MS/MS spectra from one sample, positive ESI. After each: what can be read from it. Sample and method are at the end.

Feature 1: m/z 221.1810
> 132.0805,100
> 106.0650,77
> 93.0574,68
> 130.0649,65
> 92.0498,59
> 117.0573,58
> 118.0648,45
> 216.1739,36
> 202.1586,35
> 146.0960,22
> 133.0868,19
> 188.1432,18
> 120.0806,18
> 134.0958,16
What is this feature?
No annotation. Retention 8.3 min.

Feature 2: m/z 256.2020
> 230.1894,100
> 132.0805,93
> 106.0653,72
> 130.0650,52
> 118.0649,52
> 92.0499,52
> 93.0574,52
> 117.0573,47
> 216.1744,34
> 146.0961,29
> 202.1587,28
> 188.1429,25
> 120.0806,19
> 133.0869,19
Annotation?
Fragments with one fitting formula: 106.0653 C7H8N+. Retention 8.3 min.

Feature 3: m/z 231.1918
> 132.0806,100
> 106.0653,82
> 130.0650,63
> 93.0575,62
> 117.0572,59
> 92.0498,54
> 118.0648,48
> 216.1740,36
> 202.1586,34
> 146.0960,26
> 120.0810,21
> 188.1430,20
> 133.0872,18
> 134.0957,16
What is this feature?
No confident match or formula. Retention 8.3 min.

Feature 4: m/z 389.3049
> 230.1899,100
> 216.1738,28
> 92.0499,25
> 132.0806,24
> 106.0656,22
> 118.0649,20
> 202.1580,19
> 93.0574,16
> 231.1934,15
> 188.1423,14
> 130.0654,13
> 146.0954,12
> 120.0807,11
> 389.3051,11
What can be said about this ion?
Fragments with one fitting formula: 130.0654 C9H8N+, 118.0649 C8H8N+, 106.0656 C7H8N+, 92.0499 C6H6N+. Retention 8.4 min.

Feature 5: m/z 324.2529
> 230.1899,100
> 132.0807,42
> 106.0654,34 C7H8N+
> 93.0576,28 C6H7N+•
> 118.0651,26 C8H8N+
> 92.0499,25 C6H6N+
> 130.0653,25 C9H8N+
> 216.1743,24
> 117.0575,20 C8H7N+•
> 202.1588,19
> 146.0959,19
> 324.2525,17 C19H34NO3+ (precursor)
> 188.1428,16
> 231.1928,15
What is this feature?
Likely formula C19H33NO3 ([M+H]+, ion C19H34NO3+). Retention 8.4 min.

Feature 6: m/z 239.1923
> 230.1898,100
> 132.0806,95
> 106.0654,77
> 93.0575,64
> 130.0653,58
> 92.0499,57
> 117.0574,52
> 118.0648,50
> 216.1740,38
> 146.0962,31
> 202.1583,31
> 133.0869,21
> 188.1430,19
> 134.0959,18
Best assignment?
No confident match or formula. Retention 8.4 min.

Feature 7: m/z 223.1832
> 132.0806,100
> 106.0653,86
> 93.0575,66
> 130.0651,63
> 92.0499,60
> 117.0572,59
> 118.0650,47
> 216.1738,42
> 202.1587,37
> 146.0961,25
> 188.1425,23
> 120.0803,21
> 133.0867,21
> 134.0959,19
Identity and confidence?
No annotation. Retention 8.4 min.

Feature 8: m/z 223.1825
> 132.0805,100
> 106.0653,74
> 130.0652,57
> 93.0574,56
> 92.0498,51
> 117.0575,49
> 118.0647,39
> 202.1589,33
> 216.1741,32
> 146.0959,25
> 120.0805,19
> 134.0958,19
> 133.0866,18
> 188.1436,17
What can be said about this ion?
Fragments with one fitting formula: 106.0653 C7H8N+, 92.0498 C6H6N+. Retention 8.4 min.

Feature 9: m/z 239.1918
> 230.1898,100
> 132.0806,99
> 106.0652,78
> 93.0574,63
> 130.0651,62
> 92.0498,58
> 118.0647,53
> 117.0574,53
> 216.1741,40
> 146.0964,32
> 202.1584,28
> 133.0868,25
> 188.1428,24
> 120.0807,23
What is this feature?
Unassigned. Retention 8.4 min.

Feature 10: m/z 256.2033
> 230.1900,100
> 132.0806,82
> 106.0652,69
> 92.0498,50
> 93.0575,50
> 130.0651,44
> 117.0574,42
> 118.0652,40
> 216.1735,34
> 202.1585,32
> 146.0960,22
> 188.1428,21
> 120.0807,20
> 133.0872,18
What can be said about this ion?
Ion formula probably C16H27NNa+. This ion alone may not settle the call. Retention 8.4 min.

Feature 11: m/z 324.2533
> 230.1900,100
> 132.0807,43
> 106.0651,38 C7H8N+
> 130.0651,29 C9H8N+
> 93.0574,28 C6H7N+•
> 92.0497,28 C6H6N+
> 118.0651,25 C8H8N+
> 202.1583,22
> 216.1743,22
> 188.1429,20
> 146.0956,18
> 324.2528,17 C19H34NO3+ (precursor)
> 117.0569,16 C8H7N+•
> 231.1935,15
Annotation?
Likely formula C19H33NO3 ([M+H]+, ion C19H34NO3+). Retention 8.4 min.

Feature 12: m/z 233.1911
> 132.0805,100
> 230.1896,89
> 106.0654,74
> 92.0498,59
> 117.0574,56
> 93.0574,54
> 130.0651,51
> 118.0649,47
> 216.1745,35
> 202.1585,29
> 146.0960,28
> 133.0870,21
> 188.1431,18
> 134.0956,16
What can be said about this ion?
No annotation. Retention 8.4 min.

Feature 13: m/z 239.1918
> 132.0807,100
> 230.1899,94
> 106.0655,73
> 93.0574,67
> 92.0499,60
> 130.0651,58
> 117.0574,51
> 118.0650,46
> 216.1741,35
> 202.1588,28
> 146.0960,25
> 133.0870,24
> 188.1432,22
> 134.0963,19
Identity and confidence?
Unassigned. Retention 8.4 min.

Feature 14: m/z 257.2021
> 230.1897,100
> 132.0806,93
> 106.0655,71 C7H8N+
> 92.0499,55 C6H6N+
> 130.0652,54 C9H8N+
> 93.0576,53 C6H7N+•
> 117.0575,46 C8H7N+•
> 118.0649,46 C8H8N+
> 216.1744,34
> 146.0963,29
> 202.1587,25
> 188.1428,23
> 120.0805,22
> 133.0868,20
Annotation?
Ion formula probably C17H25N2+. This ion alone may not settle the call. Retention 8.4 min.

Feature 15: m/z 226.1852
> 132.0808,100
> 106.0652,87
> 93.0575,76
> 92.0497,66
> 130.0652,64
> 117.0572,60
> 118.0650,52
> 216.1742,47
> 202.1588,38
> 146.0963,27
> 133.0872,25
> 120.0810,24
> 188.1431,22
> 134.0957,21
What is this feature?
No annotation. Retention 8.5 min.

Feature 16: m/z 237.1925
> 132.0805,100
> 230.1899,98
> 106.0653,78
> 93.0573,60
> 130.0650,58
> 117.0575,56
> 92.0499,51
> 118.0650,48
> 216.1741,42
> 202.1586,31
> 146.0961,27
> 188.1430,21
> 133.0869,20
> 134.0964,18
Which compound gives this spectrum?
No confident match or formula. Retention 8.5 min.

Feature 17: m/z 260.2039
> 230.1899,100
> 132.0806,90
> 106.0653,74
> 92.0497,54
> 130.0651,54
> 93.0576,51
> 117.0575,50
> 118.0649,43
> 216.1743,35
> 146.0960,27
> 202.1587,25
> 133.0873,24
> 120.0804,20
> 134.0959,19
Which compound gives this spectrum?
No confident match or formula. Retention 8.5 min.

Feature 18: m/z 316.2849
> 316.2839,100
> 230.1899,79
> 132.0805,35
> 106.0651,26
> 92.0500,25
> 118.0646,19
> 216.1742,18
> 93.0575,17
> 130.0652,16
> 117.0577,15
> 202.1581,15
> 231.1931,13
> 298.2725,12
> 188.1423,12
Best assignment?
Ion formula probably C18H38NO3+. A better scan would help confirm this. Retention 8.5 min.

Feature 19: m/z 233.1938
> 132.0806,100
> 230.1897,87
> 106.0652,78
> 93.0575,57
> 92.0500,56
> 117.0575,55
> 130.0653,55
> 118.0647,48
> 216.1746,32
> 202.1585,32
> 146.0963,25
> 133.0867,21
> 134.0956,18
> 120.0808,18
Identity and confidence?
Unknown. Retention 8.5 min.

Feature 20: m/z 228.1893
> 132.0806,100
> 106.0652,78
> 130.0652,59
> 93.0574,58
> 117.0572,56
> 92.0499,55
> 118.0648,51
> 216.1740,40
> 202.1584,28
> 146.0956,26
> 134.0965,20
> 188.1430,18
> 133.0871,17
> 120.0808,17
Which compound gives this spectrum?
Unassigned. Retention 8.5 min.

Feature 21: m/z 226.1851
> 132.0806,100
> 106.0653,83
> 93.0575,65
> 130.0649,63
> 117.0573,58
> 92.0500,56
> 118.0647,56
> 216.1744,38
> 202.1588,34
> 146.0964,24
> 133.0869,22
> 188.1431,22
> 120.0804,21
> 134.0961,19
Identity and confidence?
Unassigned. Retention 8.5 min.

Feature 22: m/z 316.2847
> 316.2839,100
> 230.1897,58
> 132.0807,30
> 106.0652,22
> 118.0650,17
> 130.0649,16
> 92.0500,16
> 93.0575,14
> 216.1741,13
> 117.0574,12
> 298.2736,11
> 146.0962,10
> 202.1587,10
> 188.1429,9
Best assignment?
Losses from the precursor: H2O to 298.2736. Fragments with one fitting formula: 106.0652 C7H8N+, 92.0500 C6H6N+. Retention 8.5 min.

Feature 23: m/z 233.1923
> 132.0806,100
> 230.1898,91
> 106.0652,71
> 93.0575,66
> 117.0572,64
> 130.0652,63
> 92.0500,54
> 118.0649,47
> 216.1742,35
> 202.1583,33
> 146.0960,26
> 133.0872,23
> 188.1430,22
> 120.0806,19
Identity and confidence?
No annotation. Retention 8.5 min.

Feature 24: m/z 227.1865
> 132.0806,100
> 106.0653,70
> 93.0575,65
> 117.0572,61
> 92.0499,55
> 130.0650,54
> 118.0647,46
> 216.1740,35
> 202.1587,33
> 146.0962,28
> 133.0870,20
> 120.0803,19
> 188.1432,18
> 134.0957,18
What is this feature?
Formula candidates: C11H23N4O+, score 0.10. Retention 8.6 min.

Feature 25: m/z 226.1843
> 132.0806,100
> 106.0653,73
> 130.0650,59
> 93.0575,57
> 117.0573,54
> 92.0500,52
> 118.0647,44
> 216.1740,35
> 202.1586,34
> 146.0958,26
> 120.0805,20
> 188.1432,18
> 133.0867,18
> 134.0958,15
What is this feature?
No annotation. Retention 8.6 min.

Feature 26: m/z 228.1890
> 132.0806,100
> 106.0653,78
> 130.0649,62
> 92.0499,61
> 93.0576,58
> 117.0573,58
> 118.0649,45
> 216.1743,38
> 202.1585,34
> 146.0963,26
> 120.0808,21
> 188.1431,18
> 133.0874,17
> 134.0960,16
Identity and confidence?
Unknown. Retention 8.6 min.

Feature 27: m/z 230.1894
> 132.0803,100
> 230.1895,98
> 106.0652,84 C7H8N+
> 130.0650,71 C9H8N+
> 93.0573,65 C6H7N+•
> 92.0498,63 C6H6N+
> 117.0573,58 C8H7N+•
> 118.0649,43 C8H8N+
> 216.1743,41
> 202.1580,36
> 146.0962,32
> 134.0955,23
> 188.1431,21
> 133.0873,20
Which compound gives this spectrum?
Likely formula C16H23N ([M+H]+, ion C16H24N+). Retention 8.6 min.

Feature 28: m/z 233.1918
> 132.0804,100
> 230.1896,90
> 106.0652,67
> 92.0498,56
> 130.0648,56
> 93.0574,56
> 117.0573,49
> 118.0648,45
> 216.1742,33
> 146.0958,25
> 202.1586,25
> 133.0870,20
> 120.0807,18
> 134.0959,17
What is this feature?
No confident match or formula. Retention 8.6 min.

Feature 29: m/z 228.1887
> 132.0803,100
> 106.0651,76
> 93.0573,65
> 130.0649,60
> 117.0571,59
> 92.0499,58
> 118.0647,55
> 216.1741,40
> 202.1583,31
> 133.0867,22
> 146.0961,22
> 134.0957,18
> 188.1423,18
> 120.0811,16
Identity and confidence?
Not annotated. Retention 8.6 min.

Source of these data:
Species: Lamellodysidea (sponge)
This injection: setting: Solomon Islands; material: frozen sponge tissue; extract: dichloromethane-methanol (1:1); method: C18 reversed phase, positive ESI, Bruker ImpactII Qq-TOF
Project: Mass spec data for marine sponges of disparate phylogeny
Tags: Marine sponge, Natural products
